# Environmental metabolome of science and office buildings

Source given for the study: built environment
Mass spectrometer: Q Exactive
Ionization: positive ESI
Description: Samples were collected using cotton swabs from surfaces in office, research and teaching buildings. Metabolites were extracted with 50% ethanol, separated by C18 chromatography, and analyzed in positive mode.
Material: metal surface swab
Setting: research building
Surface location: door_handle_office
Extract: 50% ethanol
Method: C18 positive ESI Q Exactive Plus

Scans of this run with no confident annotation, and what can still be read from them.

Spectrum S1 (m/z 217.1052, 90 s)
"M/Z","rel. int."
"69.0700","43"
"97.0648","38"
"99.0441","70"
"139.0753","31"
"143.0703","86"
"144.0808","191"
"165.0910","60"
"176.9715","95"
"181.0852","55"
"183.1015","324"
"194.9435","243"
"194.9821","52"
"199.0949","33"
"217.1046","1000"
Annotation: Neutral losses: H2O to 199.0949, 2 H2O to 181.0852. Low-mass fragments fit 143.0703 C7H11O3+, 139.0753 C8H11O2+, 99.0441 C5H7O2+, 97.0648 C6H9O+, 69.0700 C5H9+.

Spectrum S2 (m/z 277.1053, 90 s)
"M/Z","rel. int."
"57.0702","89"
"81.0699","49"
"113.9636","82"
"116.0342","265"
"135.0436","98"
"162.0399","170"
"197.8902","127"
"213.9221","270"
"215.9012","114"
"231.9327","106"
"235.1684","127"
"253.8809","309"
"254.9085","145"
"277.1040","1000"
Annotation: Ion formula probably C13H18NaO5+. This scan alone may not settle the call. Some main peaks are unassigned, so the spectrum may be mixed.

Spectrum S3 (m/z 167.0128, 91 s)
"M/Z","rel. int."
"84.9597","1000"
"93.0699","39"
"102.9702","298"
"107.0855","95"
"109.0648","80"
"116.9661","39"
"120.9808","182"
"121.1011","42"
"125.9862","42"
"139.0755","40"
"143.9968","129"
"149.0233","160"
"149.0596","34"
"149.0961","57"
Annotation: Reads as inorganic or metal-containing ion.

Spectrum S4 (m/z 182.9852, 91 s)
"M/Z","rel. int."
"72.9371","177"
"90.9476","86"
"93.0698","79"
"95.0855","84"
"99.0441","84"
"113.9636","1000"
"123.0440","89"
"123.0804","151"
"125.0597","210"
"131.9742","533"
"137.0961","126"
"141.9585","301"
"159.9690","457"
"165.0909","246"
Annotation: Likely iron adduct ion: FeC5H7N2O2+. This scan alone may not settle the call.

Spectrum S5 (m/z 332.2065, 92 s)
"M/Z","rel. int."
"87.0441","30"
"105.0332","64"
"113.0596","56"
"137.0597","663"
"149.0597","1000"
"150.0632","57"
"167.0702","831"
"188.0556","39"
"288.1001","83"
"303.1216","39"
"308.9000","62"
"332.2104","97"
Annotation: C16H30NO6+; most likely C16H26O6 as [M+NH4]+. No structure assigned. This scan alone may not settle the call.

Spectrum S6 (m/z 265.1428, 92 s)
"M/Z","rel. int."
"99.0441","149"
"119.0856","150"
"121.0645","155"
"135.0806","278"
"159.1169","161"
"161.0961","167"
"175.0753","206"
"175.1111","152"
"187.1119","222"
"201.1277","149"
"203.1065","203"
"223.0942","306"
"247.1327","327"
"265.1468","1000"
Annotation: Neutral losses: H2O to 247.1327, CH2O2 + H2O to 201.1277, C6H10O4 to 119.0856. Low-mass fragments fit 159.1169 C12H15+, 135.0806 C9H11O+, 121.0645 C8H9O+, 119.0856 C9H11+, 99.0441 C5H7O2+.

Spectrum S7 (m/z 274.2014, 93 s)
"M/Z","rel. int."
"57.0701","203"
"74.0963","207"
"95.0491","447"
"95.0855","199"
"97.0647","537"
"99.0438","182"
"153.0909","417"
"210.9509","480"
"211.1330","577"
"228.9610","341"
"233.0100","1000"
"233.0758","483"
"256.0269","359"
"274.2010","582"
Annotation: The ion is C14H28NO4+. This scan alone may not settle the call.

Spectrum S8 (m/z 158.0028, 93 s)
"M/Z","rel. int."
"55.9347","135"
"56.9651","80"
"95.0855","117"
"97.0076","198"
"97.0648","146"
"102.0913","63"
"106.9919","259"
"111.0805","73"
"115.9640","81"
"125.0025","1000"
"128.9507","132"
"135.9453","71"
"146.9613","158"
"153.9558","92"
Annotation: Not annotated.

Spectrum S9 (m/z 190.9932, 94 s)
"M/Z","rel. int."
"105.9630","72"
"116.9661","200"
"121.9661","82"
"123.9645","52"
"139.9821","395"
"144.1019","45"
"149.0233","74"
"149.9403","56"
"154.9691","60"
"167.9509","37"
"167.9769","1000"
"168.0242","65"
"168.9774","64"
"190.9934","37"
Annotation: Reads as inorganic or metal-containing ion. This scan alone may not settle the call.

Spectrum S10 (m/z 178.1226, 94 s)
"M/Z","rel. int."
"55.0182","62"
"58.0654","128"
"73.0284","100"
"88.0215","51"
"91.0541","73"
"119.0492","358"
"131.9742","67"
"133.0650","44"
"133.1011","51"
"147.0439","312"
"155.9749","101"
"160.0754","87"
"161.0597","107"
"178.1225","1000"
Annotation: Neutral losses: CH3NO to 133.1011, C2H7N to 133.0650, C3H9N to 119.0492. Fragments: 119.0492 C8H7O+, 58.0654 C3H8N+. The ion is C11H16NO+.

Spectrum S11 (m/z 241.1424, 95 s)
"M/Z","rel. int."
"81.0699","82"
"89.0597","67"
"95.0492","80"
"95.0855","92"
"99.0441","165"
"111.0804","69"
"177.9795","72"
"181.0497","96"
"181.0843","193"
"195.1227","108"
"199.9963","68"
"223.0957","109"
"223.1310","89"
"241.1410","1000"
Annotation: Neutral losses: H2O to 223.1310, C6H10O4 to 95.0855. Low-mass fragments fit 111.0804 C7H11O+, 99.0441 C5H7O2+, 95.0855 C7H11+, 95.0492 C6H7O+, 89.0597 C4H9O2+, 81.0699 C6H9+. Possible markers: 89.0597 (polyethylene glycol unit).

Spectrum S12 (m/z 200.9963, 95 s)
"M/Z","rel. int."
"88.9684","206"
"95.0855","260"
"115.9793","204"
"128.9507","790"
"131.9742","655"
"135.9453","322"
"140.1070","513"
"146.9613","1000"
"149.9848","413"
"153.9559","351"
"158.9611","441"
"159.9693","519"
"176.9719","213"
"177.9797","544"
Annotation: Reads as inorganic or metal-containing ion.

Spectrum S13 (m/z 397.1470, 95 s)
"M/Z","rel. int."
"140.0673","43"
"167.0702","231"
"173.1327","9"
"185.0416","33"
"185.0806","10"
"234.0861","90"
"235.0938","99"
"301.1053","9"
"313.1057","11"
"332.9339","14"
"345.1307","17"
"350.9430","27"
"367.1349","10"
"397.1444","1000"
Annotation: Neutral losses: C6H10O5 to 235.0938. Fragment formulas: 235.0938 C11H16NaO4+, 185.0806 C9H13O4+, 185.0416 C6H10NaO5+, 167.0702 C9H11O3+. Tentatively Dihydrosyringin, COc1cc(CCCO)cc(OC)c1OC1OC(CO)C(O)C(O)C1O or a related isomer (C17H26O9, [M+Na]+).
Possible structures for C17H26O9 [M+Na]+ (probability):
- Dihydrosyringin, COc1cc(CCCO)cc(OC)c1OC1OC(CO)C(O)C(O)C1O (41%)
- other (59%)

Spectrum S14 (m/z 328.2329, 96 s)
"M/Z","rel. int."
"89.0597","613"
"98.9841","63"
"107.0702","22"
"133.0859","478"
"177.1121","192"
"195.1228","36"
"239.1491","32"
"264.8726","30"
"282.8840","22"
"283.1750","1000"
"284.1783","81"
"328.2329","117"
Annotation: Neutral losses: C2H7N to 283.1750. Fragments: 283.1750 C12H27O7+, 133.0859 C6H13O3+, 89.0597 C4H9O2+. [M+NH4]+ of C14H30O7; best candidate, uncertain: CCOCCOCCOCCOCCOCCOCCO. Class: Organooxygen compounds.
Possible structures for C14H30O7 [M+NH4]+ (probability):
- CCOCCOCCOCCOCCOCCOCCO (62%)
- other (38%)

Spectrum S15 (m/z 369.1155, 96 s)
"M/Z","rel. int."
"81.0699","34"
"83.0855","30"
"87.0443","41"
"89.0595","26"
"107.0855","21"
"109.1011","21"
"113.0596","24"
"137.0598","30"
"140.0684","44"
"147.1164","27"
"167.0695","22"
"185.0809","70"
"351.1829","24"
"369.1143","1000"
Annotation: Ion formula probably C15H22NaO9+. This scan alone may not settle the call.
Possible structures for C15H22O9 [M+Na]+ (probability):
- aucubin, OCC1=CC(O)C2C=COC(OC3OC(CO)C(O)C(O)C3O)C12 (13%)
- other (87%)
